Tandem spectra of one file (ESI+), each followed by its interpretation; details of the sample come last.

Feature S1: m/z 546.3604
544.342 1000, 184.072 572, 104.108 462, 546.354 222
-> Tentative composition C28H53NO7P+. A better scan would help confirm this. Elutes at 6.6 min. CE 20.
Peak assignments: 104.108 = C5H14NO+ | 184.072 = C5H15NO4P+ | 546.354 = precursor

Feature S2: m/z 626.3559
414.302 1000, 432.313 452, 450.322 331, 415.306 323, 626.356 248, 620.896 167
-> Tentative composition C32H52NO11+. A better scan would help confirm this. Elutes at 6.7 min. CE 20.
Peak assignments: 414.302 = C26H40NO3+ | 432.313 = C26H42NO4+ (loss of C6H10O7) | 450.322 = C26H44NO5+ (loss of C6H8O6) | 626.356 = precursor
Structure candidates for C32H51NO11 [M+H]+, most likely first: Glycochenodeoxycholic acid 3-glucuronide, CC(CCC(=O)NCC(=O)O)C1CCC2C3C(O)CC4CC(OC5OC(C(=O)O)C(O)C(O)C5O)CCC4(C)C3CCC12C, p=18% | other, p=82%

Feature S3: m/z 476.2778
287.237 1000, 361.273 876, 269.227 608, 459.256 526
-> Tentative composition C21H44NNaO7P+. Another ion of the same compound would help confirm this. Elutes at 6.8 min. CE 20.
Peak assignments: 269.227 = C20H29+

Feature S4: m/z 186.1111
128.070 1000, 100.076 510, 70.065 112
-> Likely formula C9H15NO3 ([M+H]+, ion C9H16NO3+). Elutes at 6.8 min. CE 20.
Peak assignments: 70.065 = C4H8N+ (loss of C5H8O3) | 100.076 = C5H10NO+ (loss of C4H6O2) | 128.070 = C6H10NO2+ (loss of C3H6O)
Structure candidates for C9H15NO3 [M+H]+, most likely first: CC(=O)CCN1CCCC1C(=O)O (in silico), p=18% | other, p=82%

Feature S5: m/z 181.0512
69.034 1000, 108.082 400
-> Ion formula C6H13O4S+; adduct and structure open. A better scan would help confirm this. Elutes at 6.8 min. CE 20.
Peak assignments: 69.034 = C4H5O+ (loss of C2H8O3S)

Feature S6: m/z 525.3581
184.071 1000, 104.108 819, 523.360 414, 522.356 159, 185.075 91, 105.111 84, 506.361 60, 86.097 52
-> Tentative composition C25H54N2O7P+. Elutes at 6.8 min. CE 20.
Peak assignments: 86.097 = C5H12N+ | 104.108 = C5H14NO+ | 184.071 = C5H15NO4P+

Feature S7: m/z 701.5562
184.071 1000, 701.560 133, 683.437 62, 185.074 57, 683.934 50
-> Likely the lipid SM 34:2;O2 (C39H77N2O6P, [M+H]+). Elutes at 6.8 min. CE 20.
Peak assignments: 184.071 = C5H15NO4P+ | 701.560 = precursor

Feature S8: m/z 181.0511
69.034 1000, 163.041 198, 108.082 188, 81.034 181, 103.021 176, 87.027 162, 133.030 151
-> Tentative composition C6H13O4S+. A better scan would help confirm this. Elutes at 6.9 min. CE 20.
Peak assignments: 69.034 = C4H5O+ (loss of C2H8O3S) | 81.034 = C5H5O+ (loss of CH8O3S) | 87.027 = C4H7S+ (loss of C2H6O4) | 103.021 = C4H7OS+ (loss of C2H6O3) | 133.030 = C5H9O2S+ (loss of CH4O2) | 163.041 = C6H11O3S+ (loss of H2O)

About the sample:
Organism: Homo sapiens
MS platform: Bruker Impact II QqTOF
Study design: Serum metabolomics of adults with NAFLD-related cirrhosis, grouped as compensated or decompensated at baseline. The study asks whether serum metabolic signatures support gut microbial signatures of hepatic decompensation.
Sample metadata: material: serum; method: HILIC; SeQuant ZIC-pHILIC Column; Bruker Impact II QqTOF; clinical group: compensated NAFLD-related cirrhosis; chromatography: HILIC; SeQuant ZIC-pHILIC Column
Study: Cirrhosis-related metabolomics study
Repository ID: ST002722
